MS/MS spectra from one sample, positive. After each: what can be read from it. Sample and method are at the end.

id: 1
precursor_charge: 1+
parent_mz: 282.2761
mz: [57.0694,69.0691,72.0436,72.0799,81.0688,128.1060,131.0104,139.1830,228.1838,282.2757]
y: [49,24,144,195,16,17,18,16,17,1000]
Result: By mass alone: 72.0799 C4H10N+, 72.0436 C3H6NO+, 69.0691 C5H9+, 57.0694 C4H9+. Formula: undetermined. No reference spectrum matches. Retention 8.6 min.

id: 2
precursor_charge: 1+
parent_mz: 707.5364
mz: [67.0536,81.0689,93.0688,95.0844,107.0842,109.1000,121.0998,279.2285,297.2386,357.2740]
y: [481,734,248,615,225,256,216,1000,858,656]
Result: By mass alone: 67.0536 C5H7+. Formula: undetermined. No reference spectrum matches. Retention 8.2 min.

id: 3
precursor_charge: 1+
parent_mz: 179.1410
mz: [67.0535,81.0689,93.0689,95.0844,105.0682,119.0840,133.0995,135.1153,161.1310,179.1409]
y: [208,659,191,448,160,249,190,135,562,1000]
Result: Losses from the precursor: H2O to 161.1310, C2H6O to 133.0995. By mass alone: 67.0535 C5H7+. Formula: undetermined. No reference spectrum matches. Retention 7.1 min.

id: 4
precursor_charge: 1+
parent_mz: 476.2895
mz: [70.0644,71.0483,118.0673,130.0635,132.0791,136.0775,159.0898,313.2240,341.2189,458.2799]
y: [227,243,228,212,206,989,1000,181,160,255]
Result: Losses from the precursor: H2O to 458.2799. By mass alone: 70.0644 C4H8N+. Possible markers: 70.0644 (proline immonium). Formula: undetermined. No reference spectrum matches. Retention 7.0 min.

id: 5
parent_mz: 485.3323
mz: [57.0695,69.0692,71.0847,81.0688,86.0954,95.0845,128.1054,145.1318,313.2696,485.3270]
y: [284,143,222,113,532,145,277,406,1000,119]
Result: Tentative composition C22H50N2O7P+. This ion alone may not settle the call. Retention 6.6 min.

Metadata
Organism or sample type: Mus musculus
MS platform: Q Exactive
Material: feces
Strain: C57BL/6J
Method: Q Exactive
Title: Hyperglycemic Gut Antibiotic Resilience
